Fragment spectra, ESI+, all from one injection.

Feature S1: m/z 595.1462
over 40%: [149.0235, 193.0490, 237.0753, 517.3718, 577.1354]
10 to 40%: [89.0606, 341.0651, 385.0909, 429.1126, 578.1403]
Neutral losses: H2O to 577.1354. Tentatively O=C(O)c1ccc(C(=O)OCCOC(=O)c2ccc(C(=O)OCCOC(=O)c3ccc(C(=O)OCCO)cc3)cc2)cc1 (C30H26O13, [M+H]+). Estimated probability 0.57. It comes off at 3.7 min.
Structure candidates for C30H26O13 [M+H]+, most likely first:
  O=C(O)c1ccc(C(=O)OCCOC(=O)c2ccc(C(=O)OCCOC(=O)c3ccc(C(=O)OCCO)cc3)cc2)cc1, p=0.57
  not listed, p=0.43

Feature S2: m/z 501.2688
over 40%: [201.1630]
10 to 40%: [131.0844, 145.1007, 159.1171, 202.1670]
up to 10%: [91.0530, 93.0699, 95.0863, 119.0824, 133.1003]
C25H41O10+; most likely C25H40O10 as [M+H]+. No structure assigned. Estimated probability 0.78. It comes off at 3.8 min.

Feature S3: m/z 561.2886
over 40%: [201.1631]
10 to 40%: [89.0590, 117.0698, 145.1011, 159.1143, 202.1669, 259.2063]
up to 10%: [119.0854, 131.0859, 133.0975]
Small ions: 145.1011 C11H13+, 131.0859 C10H11+, 119.0854 C9H11+, 117.0698 C9H9+, 89.0590 C4H9O2+. Possible markers: 89.0590 (polyethylene glycol unit). It comes off at 3.8 min.

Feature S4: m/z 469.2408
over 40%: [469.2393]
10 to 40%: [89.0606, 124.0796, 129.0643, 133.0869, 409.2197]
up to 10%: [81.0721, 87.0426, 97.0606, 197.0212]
Neutral losses: C2H4O2 to 409.2197. Best ion formula, uncertain: C22H38NaO9+. The call may need more than this one scan. It comes off at 3.8 min.

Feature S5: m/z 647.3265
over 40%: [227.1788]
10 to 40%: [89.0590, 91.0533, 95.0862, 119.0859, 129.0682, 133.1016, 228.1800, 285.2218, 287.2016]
Best ion formula, uncertain: C31H51O14+. Another ion of the same compound would help confirm this. Estimated probability 0.63. It comes off at 3.8 min.

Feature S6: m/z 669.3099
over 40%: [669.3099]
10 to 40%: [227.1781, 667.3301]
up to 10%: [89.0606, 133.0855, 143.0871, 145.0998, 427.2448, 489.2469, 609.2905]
Neutral losses: C6H12O6 to 489.2469. Best ion formula, uncertain: C31H50NaO14+. A better scan would help confirm this. It comes off at 3.8 min.

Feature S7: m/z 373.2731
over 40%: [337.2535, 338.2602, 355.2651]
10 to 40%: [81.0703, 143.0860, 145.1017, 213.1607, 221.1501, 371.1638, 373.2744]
Composition C24H37O3+; not identified further. A better scan would help confirm this. It comes off at 3.8 min.

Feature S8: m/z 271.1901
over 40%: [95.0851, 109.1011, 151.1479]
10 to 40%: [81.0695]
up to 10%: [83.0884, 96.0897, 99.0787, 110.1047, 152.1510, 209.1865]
C15H27O4+; most likely C15H26O4 as [M+H]+. No structure assigned. Estimated probability 0.88. It comes off at 3.9 min.

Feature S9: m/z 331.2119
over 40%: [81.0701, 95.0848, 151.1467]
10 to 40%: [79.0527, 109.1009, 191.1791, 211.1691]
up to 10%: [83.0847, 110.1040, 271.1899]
Neutral losses: C6H12O6 to 151.1467. Best ion formula, uncertain: C17H31O6+. Estimated probability 0.68. It comes off at 3.9 min.

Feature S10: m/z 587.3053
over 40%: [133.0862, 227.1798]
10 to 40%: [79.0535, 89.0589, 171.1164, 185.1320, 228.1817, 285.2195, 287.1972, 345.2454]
Best ion formula, uncertain: C29H47O12+. Estimated probability 0.59. It comes off at 3.9 min.

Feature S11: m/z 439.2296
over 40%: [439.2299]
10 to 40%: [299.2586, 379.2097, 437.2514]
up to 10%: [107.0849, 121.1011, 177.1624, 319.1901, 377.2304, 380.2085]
C21H36NaO8+; most likely C21H36O8 as [M+Na]+. No structure assigned. Estimated probability 0.97. It comes off at 3.9 min.

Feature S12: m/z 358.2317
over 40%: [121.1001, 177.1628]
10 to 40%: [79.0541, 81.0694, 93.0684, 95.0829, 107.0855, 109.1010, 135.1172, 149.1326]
C19H33O6+; most likely C19H32O6 as [M+H]+. No structure assigned. The selected precursor is its M+1 isotope peak. Estimated probability 0.81. It comes off at 3.9 min.

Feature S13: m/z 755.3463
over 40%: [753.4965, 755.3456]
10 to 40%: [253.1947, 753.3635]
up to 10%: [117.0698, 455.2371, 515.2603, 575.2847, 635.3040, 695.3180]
Small ions: 117.0698 C9H9+. It comes off at 3.9 min.

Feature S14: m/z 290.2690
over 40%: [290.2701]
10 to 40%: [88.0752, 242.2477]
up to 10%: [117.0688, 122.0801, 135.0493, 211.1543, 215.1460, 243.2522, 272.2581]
Best ion formula, uncertain: C16H36NO3+. Estimated probability 0.50. It comes off at 3.9 min.
Structure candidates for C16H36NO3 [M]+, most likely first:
  dodecyl-hydroxy-bis(2-hydroxyethyl)azanium, CCCCCCCCCCCC[N+](O)(CCO)CCO, p=0.43
  not listed, p=0.57

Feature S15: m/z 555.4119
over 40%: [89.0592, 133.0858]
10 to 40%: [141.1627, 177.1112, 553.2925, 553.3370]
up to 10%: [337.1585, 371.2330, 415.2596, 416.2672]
C28H59O10+; most likely C28H58O10 as [M+H]+. No structure assigned. Class: Organooxygen compounds. Estimated probability 0.95. It comes off at 4.0 min.
Structure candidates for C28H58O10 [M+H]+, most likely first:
  CCCCCCCCCCOCCOCCOCCOCCOCCOCCOCCOCCOCCO, p=0.21
  CC(C)CCCCCCCOCCOCCOCCOCCOCCOCCOCCOCCOCCO, p=0.04
  CCCCCCCCC(C)OCCOCCOCCOCCOCCOCCOCCOCCOCCO (in silico), p=0.03
  not listed, p=0.72

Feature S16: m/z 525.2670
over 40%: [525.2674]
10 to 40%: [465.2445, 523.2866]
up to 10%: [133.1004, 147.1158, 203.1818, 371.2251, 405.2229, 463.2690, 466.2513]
Neutral losses: C2H4O2 to 465.2445. Small ions: 147.1158 C11H15+, 133.1004 C10H13+. It comes off at 4.0 min.

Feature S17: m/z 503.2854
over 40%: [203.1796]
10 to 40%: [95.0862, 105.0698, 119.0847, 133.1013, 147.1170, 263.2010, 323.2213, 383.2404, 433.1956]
Neutral losses: C6H12O6 to 323.2213. Small ions: 147.1170 C11H15+, 133.1013 C10H13+, 119.0847 C9H11+, 105.0698 C8H9+, 95.0862 C7H11+. It comes off at 4.0 min.

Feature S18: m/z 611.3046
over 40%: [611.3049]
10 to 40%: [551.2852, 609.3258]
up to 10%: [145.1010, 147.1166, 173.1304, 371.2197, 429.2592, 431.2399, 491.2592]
Neutral losses: C6H12O6 to 431.2399. Small ions: 147.1166 C11H15+, 145.1010 C11H13+. It comes off at 4.0 min.

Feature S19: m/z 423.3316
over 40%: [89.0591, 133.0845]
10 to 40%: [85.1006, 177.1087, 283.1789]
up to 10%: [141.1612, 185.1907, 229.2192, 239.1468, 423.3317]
C22H47O7+; most likely C22H46O7 as [M+H]+. No structure assigned. A better scan would help confirm this. Estimated probability 0.77. It comes off at 4.1 min.
Structure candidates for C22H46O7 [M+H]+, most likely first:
  CCCCCCCCCCOCCOCCOCCOCCOCCOCCO, p=0.28
  CCCCCCC(CCC)OCCOCCOCCOCCOCCOCCO, p=0.04
  not listed, p=0.68

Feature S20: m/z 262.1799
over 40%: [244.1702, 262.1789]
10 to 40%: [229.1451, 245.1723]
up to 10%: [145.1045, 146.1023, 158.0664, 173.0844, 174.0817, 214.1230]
Composition C16H24NO2+; not identified further. A better scan would help confirm this. Estimated probability 0.94. It comes off at 4.1 min.

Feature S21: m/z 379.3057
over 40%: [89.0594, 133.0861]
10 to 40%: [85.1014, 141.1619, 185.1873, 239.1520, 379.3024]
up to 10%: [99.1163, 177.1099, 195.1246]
C20H43O6+; most likely C20H42O6 as [M+H]+. No structure assigned. A better scan would help confirm this. Estimated probability 0.78. It comes off at 4.1 min.
Structure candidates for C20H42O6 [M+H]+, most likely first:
  2-[2-[2-[2-(2-decoxyethoxy)ethoxy]ethoxy]ethoxy]ethanol, CCCCCCCCCCOCCOCCOCCOCCOCCO, p=0.31
  CC(C)CCCCCCCOCCOCCOCCOCCOCCO, p=0.04
  CCCCCCC(C)CCOCCOCCOCCOCCOCCO, p=0.03
  not listed, p=0.62

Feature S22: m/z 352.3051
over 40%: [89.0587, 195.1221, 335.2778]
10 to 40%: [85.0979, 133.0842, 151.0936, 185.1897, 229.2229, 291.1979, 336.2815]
Neutral losses: NH3 to 335.2778. Best ion formula, uncertain: C18H42NO5+. A better scan would help confirm this. Estimated probability 0.73. It comes off at 4.2 min.
Structure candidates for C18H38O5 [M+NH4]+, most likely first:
  2-[2-[2-(2-decoxyethoxy)ethoxy]ethoxy]ethanol, CCCCCCCCCCOCCOCCOCCOCCO, p=0.24
  not listed, p=0.76

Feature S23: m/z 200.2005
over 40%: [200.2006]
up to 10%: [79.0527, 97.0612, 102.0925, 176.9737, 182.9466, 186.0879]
Composition C12H26NO+; not identified further. A better scan would help confirm this. It comes off at 4.2 min.

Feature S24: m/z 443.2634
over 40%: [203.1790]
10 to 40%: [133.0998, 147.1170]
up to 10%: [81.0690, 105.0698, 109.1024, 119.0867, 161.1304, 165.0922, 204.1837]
Best ion formula, uncertain: C23H39O8+. Estimated probability 0.56. It comes off at 4.2 min.
Structure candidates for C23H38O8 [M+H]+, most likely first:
  Cochliobolin E, CC(=O)OCC1C2C(COC3OC(CO)C(O)C(O)C3O)=C(C)C1(C)CCC2C(C)C, p=0.11
  not listed, p=0.89

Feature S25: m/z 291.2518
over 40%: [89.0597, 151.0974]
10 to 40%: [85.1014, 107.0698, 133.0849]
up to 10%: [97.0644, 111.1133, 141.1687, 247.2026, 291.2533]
C16H35O4+; most likely C16H34O4 as [M+H]+. No structure assigned. Class: Organooxygen compounds. A better scan would help confirm this. Estimated probability 0.88. It comes off at 4.2 min.
Structure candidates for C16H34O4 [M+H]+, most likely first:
  2-[2-(2-decoxyethoxy)ethoxy]ethanol, CCCCCCCCCCOCCOCCOCCO, p=0.35
  2-[2-[2-(7-methylnonoxy)ethoxy]ethoxy]ethanol, CCC(C)CCCCCCOCCOCCOCCO, p=0.03
  2-[2-[2-(3-methylnonoxy)ethoxy]ethoxy]ethanol, CCCCCCC(C)CCOCCOCCOCCO, p=0.03
  not listed, p=0.59

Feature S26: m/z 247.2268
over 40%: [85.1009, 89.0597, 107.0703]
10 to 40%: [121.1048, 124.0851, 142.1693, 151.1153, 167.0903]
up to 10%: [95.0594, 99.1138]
C14H31O3+; most likely C14H30O3 as [M+H]+. No structure assigned. Class: Organooxygen compounds. A better scan would help confirm this. Estimated probability 0.91. It comes off at 4.3 min.
Structure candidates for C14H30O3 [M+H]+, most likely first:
  2-(2-decoxyethoxy)ethanol, CCCCCCCCCCOCCOCCO, p=0.38
  not listed, p=0.62

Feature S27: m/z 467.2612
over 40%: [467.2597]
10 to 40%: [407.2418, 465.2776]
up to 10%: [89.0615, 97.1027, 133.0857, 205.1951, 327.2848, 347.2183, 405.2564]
Best ion formula, uncertain: C23H40NaO8+. It comes off at 4.4 min.

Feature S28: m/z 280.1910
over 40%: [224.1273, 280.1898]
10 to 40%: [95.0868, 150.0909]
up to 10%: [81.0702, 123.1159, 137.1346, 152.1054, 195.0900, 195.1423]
Neutral losses: C4H8 to 224.1273. C16H26NO3+; most likely C16H25NO3 as [M+H]+. No structure assigned. A better scan would help confirm this. Estimated probability 0.91. It comes off at 4.4 min.
Structure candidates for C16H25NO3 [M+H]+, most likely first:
  Axomadol, COc1cccc(C2(O)CC(O)CCC2CN(C)C)c1, p=0.20
  not listed, p=0.80

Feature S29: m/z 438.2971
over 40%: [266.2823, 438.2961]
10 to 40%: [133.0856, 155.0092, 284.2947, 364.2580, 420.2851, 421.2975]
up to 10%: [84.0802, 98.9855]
Neutral losses: H2O to 420.2851. A weak lead: LPE O-16:1, C21H44NO6P, [M+H]+. Estimated probability 0.54. It comes off at 4.5 min.

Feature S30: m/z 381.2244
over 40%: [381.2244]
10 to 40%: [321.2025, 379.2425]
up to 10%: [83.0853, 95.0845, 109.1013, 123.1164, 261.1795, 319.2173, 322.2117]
Neutral losses: C2H4O2 to 321.2025. Best ion formula, uncertain: C19H34NaO6+. A better scan would help confirm this. Estimated probability 0.81. It comes off at 4.5 min.

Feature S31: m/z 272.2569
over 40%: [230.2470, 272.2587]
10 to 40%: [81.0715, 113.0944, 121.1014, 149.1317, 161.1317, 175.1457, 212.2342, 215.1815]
Neutral losses: C2H2O to 230.2470, C2H4O2 to 212.2342. Composition C16H34NO2+; not identified further. A better scan would help confirm this. It comes off at 4.5 min.

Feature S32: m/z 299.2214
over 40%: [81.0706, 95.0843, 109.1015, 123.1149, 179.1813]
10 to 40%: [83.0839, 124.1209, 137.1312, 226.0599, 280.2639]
Best ion formula, uncertain: C17H31O4+. A better scan would help confirm this. Much of the strong signal is not assigned to this ion. It comes off at 4.5 min.

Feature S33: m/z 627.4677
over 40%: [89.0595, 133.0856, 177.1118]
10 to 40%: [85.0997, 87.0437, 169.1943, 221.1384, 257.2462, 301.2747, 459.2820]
Tentatively CCCCCCCCCCCCOCCOCCOCCOCCOCCOCCOCCOCCOCCOCCO or a related isomer (C32H66O11, [M+H]+). Class: Organooxygen compounds. Estimated probability 0.52. It comes off at 4.6 min.
Structure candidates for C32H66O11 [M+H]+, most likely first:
  CCCCCCCCCCCCOCCOCCOCCOCCOCCOCCOCCOCCOCCOCCO, p=0.28
  not listed, p=0.72

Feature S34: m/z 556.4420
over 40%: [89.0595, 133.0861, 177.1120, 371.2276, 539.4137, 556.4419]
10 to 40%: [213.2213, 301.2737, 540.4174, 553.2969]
Neutral losses: NH3 to 539.4137. Tentatively Octaethylene glycol monododecyl ether, CCCCCCCCCCCCOCCOCCOCCOCCOCCOCCOCCOCCO or a related isomer (C28H58O9, [M+NH4]+). Estimated probability 0.61. It comes off at 4.7 min.
Structure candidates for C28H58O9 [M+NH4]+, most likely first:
  Octaethylene glycol monododecyl ether, CCCCCCCCCCCCOCCOCCOCCOCCOCCOCCOCCOCCO, p=0.61
  not listed, p=0.39

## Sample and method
Species: Homo sapiens
Instrument: maXis
This injection: material: feces (swab extract); method: RP C18 LC-MS/MS positive, maXis qTOF; extract: 90% ethanol
Study: AMG 500 antibiotics 09222016
Accession: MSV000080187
